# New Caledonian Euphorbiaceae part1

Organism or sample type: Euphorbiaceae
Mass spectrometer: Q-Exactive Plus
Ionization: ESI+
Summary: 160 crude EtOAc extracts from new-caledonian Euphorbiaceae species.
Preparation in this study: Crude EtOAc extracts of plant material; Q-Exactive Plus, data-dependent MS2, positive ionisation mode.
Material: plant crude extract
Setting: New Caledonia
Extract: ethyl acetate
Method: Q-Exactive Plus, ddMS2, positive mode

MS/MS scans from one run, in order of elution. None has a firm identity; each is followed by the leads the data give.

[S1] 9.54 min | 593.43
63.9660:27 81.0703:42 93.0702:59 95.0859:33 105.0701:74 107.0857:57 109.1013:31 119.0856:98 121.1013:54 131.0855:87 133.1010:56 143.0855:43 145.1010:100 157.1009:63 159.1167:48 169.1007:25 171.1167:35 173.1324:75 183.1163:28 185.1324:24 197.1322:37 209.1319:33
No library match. No formula scored well. Small ions: 173.1324 C13H17+, 171.1167 C13H15+, 159.1167 C12H15+, 157.1009 C12H13+, 145.1010 C11H13+, 143.0855 C11H11+, 133.1010 C10H13+, 131.0855 C10H11+, 119.0856 C9H11+, 109.1013 C8H13+, 107.0857 C8H11+, 105.0701 C8H9+, 95.0859 C7H11+, 93.0702 C7H9+, 81.0703 C6H9+.

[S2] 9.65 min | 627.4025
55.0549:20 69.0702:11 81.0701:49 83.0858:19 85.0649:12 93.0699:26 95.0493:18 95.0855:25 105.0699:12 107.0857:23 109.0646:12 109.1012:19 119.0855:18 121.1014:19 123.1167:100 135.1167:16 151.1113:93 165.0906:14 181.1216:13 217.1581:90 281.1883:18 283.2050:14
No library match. No formula scored well. Small ions: 135.1167 C10H15+, 123.1167 C9H15+, 119.0855 C9H11+, 109.1012 C8H13+, 109.0646 C7H9O+, 107.0857 C8H11+, 105.0699 C8H9+, 95.0855 C7H11+, 95.0493 C6H7O+, 93.0699 C7H9+, 85.0649 C5H9O+, 83.0858 C6H11+, 81.0701 C6H9+, 69.0702 C5H9+, 55.0549 C4H7+.

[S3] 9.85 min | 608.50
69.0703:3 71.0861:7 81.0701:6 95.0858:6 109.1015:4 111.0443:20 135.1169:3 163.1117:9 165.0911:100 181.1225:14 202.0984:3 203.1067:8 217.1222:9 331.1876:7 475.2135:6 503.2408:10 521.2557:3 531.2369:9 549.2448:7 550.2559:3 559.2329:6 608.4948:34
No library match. No formula scored well. Small ions: 163.1117 C11H15O+, 111.0443 C6H7O2+, 95.0858 C7H11+, 81.0701 C6H9+, 71.0861 C5H11+.

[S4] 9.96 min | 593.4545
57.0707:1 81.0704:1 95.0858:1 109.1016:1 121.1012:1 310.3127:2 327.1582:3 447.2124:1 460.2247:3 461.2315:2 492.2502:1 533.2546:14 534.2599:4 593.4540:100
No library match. No formula scored well. Small ions: 95.0858 C7H11+, 81.0704 C6H9+.

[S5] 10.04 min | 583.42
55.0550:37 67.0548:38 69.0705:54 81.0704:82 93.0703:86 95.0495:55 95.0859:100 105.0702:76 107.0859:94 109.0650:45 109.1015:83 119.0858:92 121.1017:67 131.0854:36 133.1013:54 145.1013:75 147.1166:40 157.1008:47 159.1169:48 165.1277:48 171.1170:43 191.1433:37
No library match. No formula scored well. Small ions: 171.1170 C13H15+, 165.1277 C11H17O+, 159.1169 C12H15+, 147.1166 C11H15+, 145.1013 C11H13+, 133.1013 C10H13+, 131.0854 C10H11+, 119.0858 C9H11+, 109.1015 C8H13+, 109.0650 C7H9O+, 107.0859 C8H11+, 105.0702 C8H9+, 95.0859 C7H11+, 95.0495 C6H7O+, 93.0703 C7H9+, 81.0704 C6H9+, 69.0705 C5H9+, 67.0548 C5H7+.

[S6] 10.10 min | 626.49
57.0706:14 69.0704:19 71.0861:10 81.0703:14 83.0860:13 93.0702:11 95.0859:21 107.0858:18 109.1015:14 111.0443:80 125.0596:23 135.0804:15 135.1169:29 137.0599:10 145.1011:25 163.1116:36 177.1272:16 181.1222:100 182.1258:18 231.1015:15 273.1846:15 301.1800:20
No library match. No formula scored well. Small ions: 163.1116 C11H15O+, 145.1011 C11H13+, 135.1169 C10H15+, 135.0804 C9H11O+, 125.0596 C7H9O2+, 111.0443 C6H7O2+, 109.1015 C8H13+, 107.0858 C8H11+, 95.0859 C7H11+, 93.0702 C7H9+, 83.0860 C6H11+, 81.0703 C6H9+, 71.0861 C5H11+, 69.0704 C5H9+.

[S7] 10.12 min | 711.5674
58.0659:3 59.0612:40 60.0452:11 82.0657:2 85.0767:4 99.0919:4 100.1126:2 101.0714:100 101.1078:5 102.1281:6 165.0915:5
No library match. No formula scored well. Small ions: 165.0915 C10H13O2+, 102.1281 C6H16N+, 101.0714 C4H9N2O+.

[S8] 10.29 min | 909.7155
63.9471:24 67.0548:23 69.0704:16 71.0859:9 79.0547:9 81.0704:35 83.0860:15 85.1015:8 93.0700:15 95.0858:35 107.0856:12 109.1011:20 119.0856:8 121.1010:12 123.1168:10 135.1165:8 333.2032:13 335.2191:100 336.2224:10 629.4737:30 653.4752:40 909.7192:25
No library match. No formula scored well. Small ions: 135.1165 C10H15+, 123.1168 C9H15+, 119.0856 C9H11+, 109.1011 C8H13+, 107.0856 C8H11+, 95.0858 C7H11+, 93.0700 C7H9+, 85.1015 C6H13+, 83.0860 C6H11+, 81.0704 C6H9+, 79.0547 C6H7+, 71.0859 C5H11+, 69.0704 C5H9+, 67.0548 C5H7+.

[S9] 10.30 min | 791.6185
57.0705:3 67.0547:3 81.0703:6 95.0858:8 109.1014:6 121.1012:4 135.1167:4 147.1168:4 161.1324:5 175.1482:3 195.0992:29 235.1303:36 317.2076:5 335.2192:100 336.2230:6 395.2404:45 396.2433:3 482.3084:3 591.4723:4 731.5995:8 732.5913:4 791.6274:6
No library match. No formula scored well. Small ions: 161.1324 C12H17+, 109.1014 C8H13+, 95.0858 C7H11+, 81.0703 C6H9+.

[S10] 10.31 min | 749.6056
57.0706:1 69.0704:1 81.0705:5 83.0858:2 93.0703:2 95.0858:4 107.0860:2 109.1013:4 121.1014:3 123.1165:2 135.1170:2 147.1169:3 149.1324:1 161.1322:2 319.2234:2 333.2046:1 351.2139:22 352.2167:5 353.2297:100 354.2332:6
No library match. No formula scored well.

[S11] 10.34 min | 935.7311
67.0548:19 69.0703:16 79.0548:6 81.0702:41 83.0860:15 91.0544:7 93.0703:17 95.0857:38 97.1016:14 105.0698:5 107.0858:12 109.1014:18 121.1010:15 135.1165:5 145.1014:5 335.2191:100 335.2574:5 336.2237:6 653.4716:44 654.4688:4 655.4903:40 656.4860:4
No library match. No formula scored well. Small ions: 135.1165 C10H15+, 109.1014 C8H13+, 107.0858 C8H11+, 97.1016 C7H13+, 95.0857 C7H11+, 93.0703 C7H9+, 91.0544 C7H7+, 83.0860 C6H11+, 81.0702 C6H9+, 79.0548 C6H7+, 69.0703 C5H9+, 67.0548 C5H7+.

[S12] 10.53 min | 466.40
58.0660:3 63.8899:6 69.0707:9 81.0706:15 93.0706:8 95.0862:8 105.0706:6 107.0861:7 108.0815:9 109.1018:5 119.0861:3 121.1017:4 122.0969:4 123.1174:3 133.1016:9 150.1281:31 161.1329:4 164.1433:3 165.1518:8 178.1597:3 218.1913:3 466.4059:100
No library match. No formula scored well. Small ions: 164.1433 C11H18N+, 161.1329 C12H17+, 150.1281 C10H16N+, 133.1016 C10H13+, 123.1174 C9H15+, 122.0969 C8H12N+, 119.0861 C9H11+, 109.1018 C8H13+, 107.0861 C8H11+, 105.0706 C8H9+, 95.0862 C7H11+.

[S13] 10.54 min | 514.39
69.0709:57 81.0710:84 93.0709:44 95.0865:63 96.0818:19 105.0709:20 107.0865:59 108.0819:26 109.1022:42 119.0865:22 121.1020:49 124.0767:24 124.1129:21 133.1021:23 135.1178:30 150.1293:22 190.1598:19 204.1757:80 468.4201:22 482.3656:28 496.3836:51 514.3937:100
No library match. No formula scored well.

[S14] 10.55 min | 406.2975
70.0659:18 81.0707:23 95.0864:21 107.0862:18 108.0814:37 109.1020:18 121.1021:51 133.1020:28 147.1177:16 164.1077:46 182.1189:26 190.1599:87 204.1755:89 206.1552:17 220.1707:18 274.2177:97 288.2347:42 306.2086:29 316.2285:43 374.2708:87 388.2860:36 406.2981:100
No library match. No formula scored well. Small ions: 164.1077 C10H14NO+, 108.0814 C7H10N+, 107.0862 C8H11+.

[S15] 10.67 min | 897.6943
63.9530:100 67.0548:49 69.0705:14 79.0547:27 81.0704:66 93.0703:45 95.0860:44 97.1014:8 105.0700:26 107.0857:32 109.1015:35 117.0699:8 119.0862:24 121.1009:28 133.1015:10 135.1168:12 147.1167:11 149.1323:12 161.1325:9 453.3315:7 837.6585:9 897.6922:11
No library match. No formula scored well. Small ions: 161.1325 C12H17+, 149.1323 C11H17+, 147.1167 C11H15+, 135.1168 C10H15+, 133.1015 C10H13+, 119.0862 C9H11+, 117.0699 C9H9+, 109.1015 C8H13+, 107.0857 C8H11+, 105.0700 C8H9+, 97.1014 C7H13+, 95.0860 C7H11+, 93.0703 C7H9+, 81.0704 C6H9+, 79.0547 C6H7+, 67.0548 C5H7+.

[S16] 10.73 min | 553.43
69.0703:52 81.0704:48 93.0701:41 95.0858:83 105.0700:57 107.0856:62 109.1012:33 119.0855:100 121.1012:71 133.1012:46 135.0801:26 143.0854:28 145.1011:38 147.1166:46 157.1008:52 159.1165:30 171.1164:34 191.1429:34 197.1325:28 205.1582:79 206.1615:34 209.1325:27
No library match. No formula scored well. Small ions: 159.1165 C12H15+, 147.1166 C11H15+, 145.1011 C11H13+, 143.0854 C11H11+, 133.1012 C10H13+, 119.0855 C9H11+, 109.1012 C8H13+, 107.0856 C8H11+, 105.0700 C8H9+, 95.0858 C7H11+, 93.0701 C7H9+, 81.0704 C6H9+, 69.0703 C5H9+.

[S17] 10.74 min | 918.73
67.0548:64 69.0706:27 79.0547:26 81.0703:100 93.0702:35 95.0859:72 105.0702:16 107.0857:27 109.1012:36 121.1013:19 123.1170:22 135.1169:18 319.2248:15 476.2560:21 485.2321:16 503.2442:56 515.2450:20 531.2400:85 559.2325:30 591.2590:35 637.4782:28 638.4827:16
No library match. No formula scored well. Small ions: 135.1169 C10H15+, 123.1170 C9H15+, 109.1012 C8H13+, 107.0857 C8H11+, 105.0702 C8H9+, 95.0859 C7H11+, 93.0702 C7H9+, 81.0703 C6H9+, 79.0547 C6H7+, 67.0548 C5H7+.

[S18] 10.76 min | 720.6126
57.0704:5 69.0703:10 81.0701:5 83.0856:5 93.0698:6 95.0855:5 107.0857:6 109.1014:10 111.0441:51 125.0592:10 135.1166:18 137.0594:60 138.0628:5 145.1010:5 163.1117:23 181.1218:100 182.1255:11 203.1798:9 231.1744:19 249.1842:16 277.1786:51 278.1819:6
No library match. No formula scored well. Small ions: 163.1117 C11H15O+, 145.1010 C11H13+, 135.1166 C10H15+, 111.0441 C6H7O2+, 109.1014 C8H13+, 107.0857 C8H11+, 93.0698 C7H9+, 83.0856 C6H11+, 69.0703 C5H9+.

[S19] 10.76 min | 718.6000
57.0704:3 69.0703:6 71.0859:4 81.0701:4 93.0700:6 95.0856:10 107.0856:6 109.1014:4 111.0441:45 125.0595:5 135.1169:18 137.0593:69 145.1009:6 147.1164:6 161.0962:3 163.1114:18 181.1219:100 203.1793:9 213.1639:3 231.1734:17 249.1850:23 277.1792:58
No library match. No formula scored well. Small ions: 145.1009 C11H13+, 135.1169 C10H15+, 125.0595 C7H9O2+, 111.0441 C6H7O2+, 107.0856 C8H11+, 95.0856 C7H11+, 93.0700 C7H9+, 69.0703 C5H9+.

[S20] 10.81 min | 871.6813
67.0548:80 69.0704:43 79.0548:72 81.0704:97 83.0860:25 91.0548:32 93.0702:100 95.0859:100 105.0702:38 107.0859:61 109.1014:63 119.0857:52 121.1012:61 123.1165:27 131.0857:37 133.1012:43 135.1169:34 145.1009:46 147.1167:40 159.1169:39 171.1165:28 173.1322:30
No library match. No formula scored well. Small ions: 173.1322 C13H17+, 171.1165 C13H15+, 159.1169 C12H15+, 147.1167 C11H15+, 145.1009 C11H13+, 135.1169 C10H15+, 133.1012 C10H13+, 131.0857 C10H11+, 123.1165 C9H15+, 119.0857 C9H11+, 109.1014 C8H13+, 107.0859 C8H11+, 105.0702 C8H9+, 95.0859 C7H11+, 93.0702 C7H9+, 91.0548 C7H7+, 83.0860 C6H11+, 81.0704 C6H9+, 79.0548 C6H7+, 69.0704 C5H9+, 67.0548 C5H7+. Commonly read as 91.0548 (benzyl or tropylium), though other structures fit.

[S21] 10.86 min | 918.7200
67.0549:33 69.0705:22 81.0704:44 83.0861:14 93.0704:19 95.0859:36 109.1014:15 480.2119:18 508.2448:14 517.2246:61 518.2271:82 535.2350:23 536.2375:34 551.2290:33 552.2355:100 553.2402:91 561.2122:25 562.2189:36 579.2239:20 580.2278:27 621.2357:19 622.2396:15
Ion formula probably C57H98NaO7+. What was isolated is the M+1 isotope of that ion.
